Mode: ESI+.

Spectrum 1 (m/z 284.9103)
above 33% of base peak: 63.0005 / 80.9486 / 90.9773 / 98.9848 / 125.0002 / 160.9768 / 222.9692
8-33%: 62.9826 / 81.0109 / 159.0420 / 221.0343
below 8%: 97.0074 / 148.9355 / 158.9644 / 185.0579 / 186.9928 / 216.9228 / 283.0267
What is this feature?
Reads as inorganic or metal-containing ion. This scan alone may not settle the call. Confidence 0.78. The spectrum may be mixed. Retention 20.8 min. Energy setting: 27.5.

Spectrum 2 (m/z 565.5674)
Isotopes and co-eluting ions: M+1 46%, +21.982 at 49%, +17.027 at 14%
above 33% of base peak: 282.2795 [C18H36NO+] / 299.3061 [C18H39N2O+] / 309.3267 [C20H41N2+] / 310.3107 [C20H40NO+]
8-33%: 281.2955 [C18H37N2+] / 327.3378 [C20H43N2O+]
below 8%: 80.9486 / 97.0058 / 97.0087 / 99.9070 / 105.0707 / 127.1602 / 208.8914 / 216.9234 / 226.9524 / 235.2107 / 416.1715 / 458.7978
Identity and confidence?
Likely N-[2-(hexadecanoylamino)ethyl]octadecanamide, CCCCCCCCCCCCCCCCCC(=O)NCCNC(=O)CCCCCCCCCCCCCCC or a close isomer (C36H72N2O2, [M+H]+). Confidence 0.72. Retention 20.8 min. Energy setting: 27.5.
Chance of each structure for C36H72N2O2 [M+H]+: N-[2-(hexadecanoylamino)ethyl]octadecanamide, CCCCCCCCCCCCCCCCCC(=O)NCCNC(=O)CCCCCCCCCCCCCCC 0.72; none of these 0.28

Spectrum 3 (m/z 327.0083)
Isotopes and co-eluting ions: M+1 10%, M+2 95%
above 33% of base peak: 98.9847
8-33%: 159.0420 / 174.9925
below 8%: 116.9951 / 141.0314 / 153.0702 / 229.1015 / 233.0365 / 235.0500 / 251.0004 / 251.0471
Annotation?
Best ion formula, uncertain: C9H19Cl3O4P+. Retention 20.8 min. Energy setting: 27.5.

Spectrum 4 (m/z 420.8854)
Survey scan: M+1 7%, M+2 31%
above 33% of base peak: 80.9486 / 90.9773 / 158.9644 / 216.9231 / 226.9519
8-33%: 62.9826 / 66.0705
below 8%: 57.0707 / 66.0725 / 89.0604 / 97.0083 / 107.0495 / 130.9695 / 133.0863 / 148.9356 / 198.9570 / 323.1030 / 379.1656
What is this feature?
Reads as inorganic or metal-containing ion. Confidence 0.80. Retention 20.8 min. Energy setting: 27.5.

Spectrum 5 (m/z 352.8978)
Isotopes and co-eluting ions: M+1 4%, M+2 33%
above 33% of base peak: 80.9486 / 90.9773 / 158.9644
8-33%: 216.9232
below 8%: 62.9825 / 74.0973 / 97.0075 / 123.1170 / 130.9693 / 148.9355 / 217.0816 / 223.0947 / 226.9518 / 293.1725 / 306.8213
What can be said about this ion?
Reads as inorganic or metal-containing ion. Confidence 0.80. Retention 20.8 min. Energy setting: 27.5.

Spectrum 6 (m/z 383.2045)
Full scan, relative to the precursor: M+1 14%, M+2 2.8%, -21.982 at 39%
above 33% of base peak: 383.2047 [C18H32NaO7+ (precursor)]
8-33%: 327.1418 [C14H24NaO7+ loss of C4H8]
below 8%: 51.9196 / 62.9826 / 86.9201 / 90.9774 / 97.0061 / 104.9647 / 105.0809 / 111.9359 / 123.0423 [C5H8NaO2+] / 128.9540 / 137.0575 [C6H10NaO2+] / 181.0839 [C8H14NaO3+] / 210.9752 / 238.0394 / 267.1207 [C12H20NaO5+] / 281.1365 [C13H22NaO5+]
Best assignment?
[M+Na]+ of C18H32O7, probably Tributyl citrate, CCCCOC(=O)CC(O)(CC(=O)OCCCC)C(=O)OCCCC. Class: Carboxylic acids and derivatives. Confidence 0.83. Retention 20.8 min. Energy setting: 27.5.
Chance of each structure for C18H32O7 [M+Na]+: Tributyl citrate, CCCCOC(=O)CC(O)(CC(=O)OCCCC)C(=O)OCCCC 0.83; tris(2-methylpropyl) 2-hydroxypropane-1,2,3-tricarboxylate, CC(C)COC(=O)CC(O)(CC(=O)OCC(C)C)C(=O)OCC(C)C 0.05; none of these 0.12

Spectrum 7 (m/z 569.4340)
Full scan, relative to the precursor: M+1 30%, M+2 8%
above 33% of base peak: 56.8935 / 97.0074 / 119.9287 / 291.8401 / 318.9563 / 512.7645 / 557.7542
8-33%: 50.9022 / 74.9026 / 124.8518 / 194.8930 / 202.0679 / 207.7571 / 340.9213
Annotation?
The ion is C35H62KO3+. This ion alone may not settle the call. Some main peaks are unassigned, so the spectrum may be mixed. Retention 20.8 min. Energy setting: 27.5.

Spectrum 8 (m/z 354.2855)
above 33% of base peak: 103.0759 [C5H11O2+]
8-33%: 59.0500 [C3H7O+] / 82.9456 / 87.0447 [C4H7O2+] / 88.1127 / 90.9773 / 158.9644
below 8%: 57.0706 / 62.9826 / 80.9485 / 89.0603 / 97.0072 / 101.0965 / 102.1283 / 119.0707 [C5H11O3+] / 120.9137 / 218.9201 / 285.0109
What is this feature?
Tentatively CCCCOCCOCCOCOCCOCCOCCCC (C17H36O6, [M+NH4]+). Confidence 0.61. Retention 20.9 min. Energy setting: 27.5.
Chance of each structure for C17H36O6 [M+NH4]+: CCCCOCCOCCOCOCCOCCOCCCC 0.61; none of these 0.39

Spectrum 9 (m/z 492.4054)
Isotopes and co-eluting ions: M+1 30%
above 33% of base peak: 66.0776 / 102.1283 [C6H16N+]
8-33%: 107.0496 [C7H7O+] / 149.0599 [C9H9O2+]
below 8%: 60.0816 [C3H10N+] / 74.0972 [C4H12N+] / 90.9773 / 97.0057 / 97.0089 / 149.0240 / 163.0247 / 187.9930 / 195.9314 / 357.1473 / 377.9717 / 393.1458 / 399.8005 / 488.1098
Annotation?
Best ion formula, uncertain: C30H54NO4+. This scan alone may not settle the call. Confidence 0.77. Retention 20.9 min. Energy setting: 27.5.

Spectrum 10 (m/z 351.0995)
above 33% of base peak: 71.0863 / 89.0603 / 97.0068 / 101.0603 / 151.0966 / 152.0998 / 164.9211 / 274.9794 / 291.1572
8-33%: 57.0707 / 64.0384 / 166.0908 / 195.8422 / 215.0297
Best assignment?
The ion is C19H20KO4+. This ion alone may not settle the call. The spectrum may be mixed. Retention 20.9 min. Energy setting: 27.5.

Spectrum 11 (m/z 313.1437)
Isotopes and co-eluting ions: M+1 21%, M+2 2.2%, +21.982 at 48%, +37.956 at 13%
above 33% of base peak: 91.0549 [C7H7+]
8-33%: 149.0236 [C8H5O3+] / 159.0208 / 215.0835
below 8%: 57.0708 / 59.0500 / 167.0340 / 181.0838 / 191.0705 [C11H11O3+] / 209.0811 [C11H13O4+] / 219.0786 / 275.1410
What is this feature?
Likely Benzyl butyl phthalate, CCCCOC(=O)c1ccccc1C(=O)OCc1ccccc1 or a close isomer (C19H20O4, [M+H]+). Class: Benzene and substituted derivatives. Confidence 0.83. Retention 20.9 min. Energy setting: 27.5.
Chance of each structure for C19H20O4 [M+H]+: Benzyl butyl phthalate, CCCCOC(=O)c1ccccc1C(=O)OCc1ccccc1 0.83; none of these 0.17

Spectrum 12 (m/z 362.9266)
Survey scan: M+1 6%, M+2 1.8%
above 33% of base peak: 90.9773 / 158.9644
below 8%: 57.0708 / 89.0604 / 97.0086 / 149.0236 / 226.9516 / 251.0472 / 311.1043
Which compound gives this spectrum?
Reads as salt cluster ion (C5H5O10Na6+). Confidence 0.94. Retention 20.9 min. Energy setting: 27.5.

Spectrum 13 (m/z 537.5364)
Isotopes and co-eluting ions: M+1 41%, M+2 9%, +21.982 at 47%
above 33% of base peak: 282.2795 [C18H36NO+] / 299.3061 [C18H39N2O+]
8-33%: 281.2956 [C18H37N2+]
below 8%: 55.9943 / 91.0581 / 97.0081 / 167.0557 / 223.0641 / 262.7380 / 267.8793 / 299.0619 / 300.0631 / 359.0325 / 371.7696 / 376.9614 / 417.0353 / 532.6807 / 537.5377 [C34H69N2O2+ (precursor)]
Which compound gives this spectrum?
Likely N-[2-(hexadecanoylamino)ethyl]hexadecanamide, CCCCCCCCCCCCCCCC(=O)NCCNC(=O)CCCCCCCCCCCCCCC or a close isomer (C34H68N2O2, [M+H]+). Class: Fatty Acyls. Confidence 0.73. Retention 20.9 min. Energy setting: 27.5.
Chance of each structure for C34H68N2O2 [M+H]+: N-[2-(hexadecanoylamino)ethyl]hexadecanamide, CCCCCCCCCCCCCCCC(=O)NCCNC(=O)CCCCCCCCCCCCCCC 0.73; 2-hexyl-N-[2-(2-hexyldecanoylamino)ethyl]decanamide, CCCCCCCCC(CCCCCC)C(=O)NCCNC(=O)C(CCCCCC)CCCCCCCC 0.04; none of these 0.23

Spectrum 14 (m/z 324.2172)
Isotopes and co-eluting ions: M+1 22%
above 33% of base peak: 57.0707 [C4H9+] / 66.0071 / 89.0603 / 97.0069 / 145.1227 [C8H17O2+] / 149.0236 [C8H5O3+]
8-33%: 59.0500 [C3H7O+] / 87.0447 [C4H7O2+] / 101.0603 [C5H9O2+] / 101.0966 [C6H13O+] / 115.0758 [C6H11O2+] / 119.1069 [C6H15O2+] / 120.0039 / 131.0704 [C6H11O3+] / 188.8066 / 209.0809 [C11H13O4+] / 270.7526 / 324.2181 [C18H30NO4+ (precursor)]
What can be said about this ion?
The ion is C18H30NO4+. This scan alone may not settle the call. Confidence 0.94. Retention 20.9 min. Energy setting: 27.5.

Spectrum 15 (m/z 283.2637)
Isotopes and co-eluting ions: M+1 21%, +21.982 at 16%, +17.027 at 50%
above 33% of base peak: 81.0706 [C6H9+] / 95.0861 [C7H11+] / 283.2636 [C18H35O2+ (precursor)]
8-33%: 57.0708 [C4H9+] / 66.0530 / 67.0551 [C5H7+] / 69.0707 [C5H9+] / 71.0499 [C4H7O+] / 83.0862 [C6H11+] / 89.0604 / 97.1018 [C7H13+] / 107.0861 [C8H11+] / 109.1017 [C8H13+] / 121.1015 [C9H13+] / 123.1171 [C9H15+] / 135.1172 [C10H15+] / 147.9983 / 149.1328 [C11H17+]
What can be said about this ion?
Ion C18H35O2+, likely [M+H]+ of C18H34O2; structure open. Confidence 0.80. Retention 20.9 min. Energy setting: 27.5.

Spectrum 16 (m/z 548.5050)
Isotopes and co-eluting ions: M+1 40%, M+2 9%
above 33% of base peak: 107.0496 [C7H7O+] / 149.0600 [C9H9O2+]
8-33%: 163.1120 [C11H15O+] / 167.0706 [C9H11O3+] / 227.1279
below 8%: 57.0708 [C4H9+] / 71.0863 [C5H11+] / 85.1018 [C6H13+] / 90.9772 / 97.0083 / 121.0653 / 158.9644 / 205.1229 [C13H17O2+] / 216.9230 / 218.9201 / 219.1750 / 226.9520 / 419.3532
Best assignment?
Likely Irganox 1076, CCCCCCCCCCCCCCCCCCOC(=O)CCc1cc(C(C)(C)C)c(O)c(C(C)(C)C)c1 or a close isomer (C35H62O3, [M+NH4]+). Class: Fatty Acyls. Confidence 0.83. Retention 21.0 min. Energy setting: 27.5.
Chance of each structure for C35H62O3 [M+NH4]+: Irganox 1076, CCCCCCCCCCCCCCCCCCOC(=O)CCc1cc(C(C)(C)C)c(O)c(C(C)(C)C)c1 0.83; none of these 0.17

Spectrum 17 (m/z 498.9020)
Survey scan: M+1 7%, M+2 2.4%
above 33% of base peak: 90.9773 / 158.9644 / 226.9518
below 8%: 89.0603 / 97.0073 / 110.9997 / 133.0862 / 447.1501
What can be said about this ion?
Reads as salt cluster ion (C7H3O10F6Na6+). Confidence 0.96. Retention 21.0 min. Energy setting: 27.5.

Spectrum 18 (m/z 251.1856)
above 33% of base peak: 59.0500 [C3H7O+] / 98.9848
8-33%: 89.0604 [C4H9O2+] / 101.0966 [C6H13O+] / 117.0915 [C6H13O2+] / 153.0701 / 159.0420
below 8%: 57.0344 [C3H5O+] / 83.0863 [C6H11+] / 95.0497 [C6H7O+] / 95.0861 / 116.9951 / 149.0235 / 174.9922 / 191.1045 / 195.1146 / 233.0364 / 233.1904
Identity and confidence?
Ion C12H27O5+, likely [M+H]+ of C12H26O5; structure open. Class: Organooxygen compounds. Confidence 0.98. The spectrum may be mixed. Retention 21.0 min. Energy setting: 27.5.
Chance of each structure for C12H26O5 [M+H]+: Tetrapropylene glycol, CC(O)COC(C)COC(C)COC(C)CO 0.31; 1-[2-[2-(2-hydroxypropoxy)propoxy]propoxy]propan-2-ol, CC(O)COCC(C)OCC(C)OCC(C)O 0.06; 3-[3-[3-(3-hydroxypropoxy)propoxy]propoxy]propan-1-ol, OCCCOCCCOCCCOCCCO 0.05; CC(O)COC(C)COCC(C)OCC(C)O 0.03; none of these 0.55

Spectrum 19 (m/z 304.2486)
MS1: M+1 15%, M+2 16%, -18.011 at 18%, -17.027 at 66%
above 33% of base peak: 111.1174 [C8H15+]
8-33%: 69.0707 [C5H9+]
below 8%: 55.0551 / 71.0499 / 82.9455 / 83.0861 / 89.0604 / 90.9773 / 91.0550 / 97.0073 / 99.0806 / 113.0602 / 169.0001 / 169.0859 / 199.1696 [C12H23O2+] / 203.1285 / 224.9669 / 286.9580
Best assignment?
[M+NH4]+ of C16H30O4, probably 2,2,4-Trimethyl-1,3-pentadienol diisobutyrate, CC(C)C(=O)OCC(C)(C)C(OC(=O)C(C)C)C(C)C. Class: Carboxylic acids and derivatives. Confidence 0.88. Retention 21.0 min. Energy setting: 27.5.
Chance of each structure for C16H30O4 [M+NH4]+: 2,2,4-Trimethyl-1,3-pentadienol diisobutyrate, CC(C)C(=O)OCC(C)(C)C(OC(=O)C(C)C)C(C)C 0.88; (3-butanoyloxy-2,2,4-trimethylpentyl) butanoate, CCCC(=O)OCC(C)(C)C(OC(=O)CCC)C(C)C 0.04; none of these 0.08

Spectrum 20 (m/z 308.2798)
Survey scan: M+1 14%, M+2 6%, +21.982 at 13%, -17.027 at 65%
above 33% of base peak: 71.0864 [C5H11+] / 85.1019 [C6H13+] / 89.0604 / 151.0968 [C6H15O4+]
8-33%: 57.0707 [C4H9+] / 97.0079 / 101.0602 [C5H9O2+] / 107.0709 [C4H11O3+] / 133.0862 / 149.1177 [C7H17O3+] / 164.9207 / 248.2017
below 8%: 59.0500 [C3H7O+] / 69.0707 [C5H9+] / 73.0291 [C3H5O2+] / 90.9732 / 110.0968 / 288.8632
Annotation?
[M+NH4]+ of C16H34O4; a weak lead is 2-[2-(2-decoxyethoxy)ethoxy]ethanol, CCCCCCCCCCOCCOCCOCCO or something close to it. Class: Organooxygen compounds. Confidence 0.51. Retention 21.0 min. Energy setting: 27.5.
Chance of each structure for C16H34O4 [M+NH4]+: 2-[2-(2-decoxyethoxy)ethoxy]ethanol, CCCCCCCCCCOCCOCCOCCO 0.39; 2-[2-(2-decan-2-yloxyethoxy)ethoxy]ethanol, CCCCCCCCC(C)OCCOCCOCCO 0.18; none of these 0.43

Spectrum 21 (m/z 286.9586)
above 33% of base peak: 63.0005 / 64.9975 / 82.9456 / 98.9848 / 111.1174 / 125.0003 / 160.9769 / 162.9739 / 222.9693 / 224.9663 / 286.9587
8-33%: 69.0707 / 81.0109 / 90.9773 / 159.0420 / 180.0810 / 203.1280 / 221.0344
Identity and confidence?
The ion is C6H13Cl3O4P+. What was isolated is the M+2 isotope of that ion. The spectrum may be mixed. Retention 21.0 min. Energy setting: 27.5.

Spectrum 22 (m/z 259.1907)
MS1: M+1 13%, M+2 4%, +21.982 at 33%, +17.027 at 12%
above 33% of base peak: 101.0603 [C5H9O2+] / 111.0446 [C6H7O2+] / 129.0186 / 129.0550 [C6H9O3+] / 147.0655 [C6H11O4+]
8-33%: 57.0708 [C4H9+] / 171.1020 [C9H15O3+ loss of C5H12O] / 185.1177 [C10H17O3+ loss of C4H10O] / 189.1126 [C9H17O4+ loss of C5H10]
below 8%: 62.9826 / 83.0499 / 97.0058 / 157.1225 / 167.0735 / 199.0947 / 203.1282 / 217.1593 / 245.1755 [C13H25O4+ loss of CH2]
Which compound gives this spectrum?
Ion C14H27O4+, likely [M+H]+ of C14H26O4; structure open. Class: Fatty Acyls. Confidence 1.00. Retention 21.0 min. Energy setting: 27.5.
Chance of each structure for C14H26O4 [M+H]+: Diisobutyl adipate, CC(C)COC(=O)CCCCC(=O)OCC(C)C 0.30; dibutyladipate, CCCCOC(=O)CCCCC(=O)OCCCC 0.21; none of these 0.49

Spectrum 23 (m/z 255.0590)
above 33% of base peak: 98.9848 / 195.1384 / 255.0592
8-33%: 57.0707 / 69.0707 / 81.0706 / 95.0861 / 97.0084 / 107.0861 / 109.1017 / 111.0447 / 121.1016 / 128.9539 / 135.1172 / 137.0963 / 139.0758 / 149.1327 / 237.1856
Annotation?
No formula scored well. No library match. The spectrum may be mixed. Retention 21.0 min. Energy setting: 27.5.

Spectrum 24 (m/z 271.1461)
above 33% of base peak: 57.0708 [C4H9+] / 159.0209 [C6H8O3P+]
8-33%: 95.0862 [C7H11+] / 135.0032 / 215.0835 [C10H16O3P+ loss of C4H8] / 219.0784
below 8%: 81.0706 / 83.0862 / 85.0656 / 95.0497 / 97.0070 / 97.0654 / 99.0446 / 109.1016 [C8H13+] / 121.1016 / 149.1327 / 197.0786 / 254.1132
Best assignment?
Best ion formula, uncertain: C14H24O3P+. The call may need more than this one scan. Confidence 0.72. The spectrum may be mixed. Retention 21.0 min. Energy setting: 27.5.
Chance of each structure for C14H23O3P [M+H]+: (2,4-ditert-butylphenyl) dihydrogen phosphite, CC(C)(C)c1ccc(OP(O)O)c(C(C)(C)C)c1 0.23; none of these 0.77

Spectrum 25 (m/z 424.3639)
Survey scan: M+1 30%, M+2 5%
above 33% of base peak: 89.0603 / 133.0863 / 239.1494 [C10H23O6+]
8-33%: 97.0088 / 149.1174 [C7H17O3+] / 151.0968 [C6H15O4+] / 177.1125 / 195.1234 [C8H19O5+]
below 8%: 71.0862 [C5H11+] / 82.9455 / 85.1020 [C6H13+] / 87.0811 [C5H11O+] / 90.9773 / 107.0706 [C4H11O3+] / 149.0238 / 230.9519 / 274.9254 / 409.1680
Which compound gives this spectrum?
Likely Laureth-5, CCCCCCCCCCCCOCCOCCOCCOCCOCCO or a close isomer (C22H46O6, [M+NH4]+). Class: Organooxygen compounds. Confidence 0.75. Retention 21.0 min. Energy setting: 27.5.
Chance of each structure for C22H46O6 [M+NH4]+: Laureth-5, CCCCCCCCCCCCOCCOCCOCCOCCOCCO 0.47; CCCCCCCCCCC(C)OCCOCCOCCOCCOCCO 0.17; CCCCCCCCCC(CC)OCCOCCOCCOCCOCCO 0.09; CCCCCCCC(CCCC)OCCOCCOCCOCCOCCO 0.04; none of these 0.23

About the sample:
Source: Homo sapiens
MS platform: Thermo Q Exactive Orbitrap
Time: day 0
Material: Adipocyte spheroids
Strain: TERT-hWA
Extract: ACN phase
Method: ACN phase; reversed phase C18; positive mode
Treatment: adipogenic differentiation cocktail
Study: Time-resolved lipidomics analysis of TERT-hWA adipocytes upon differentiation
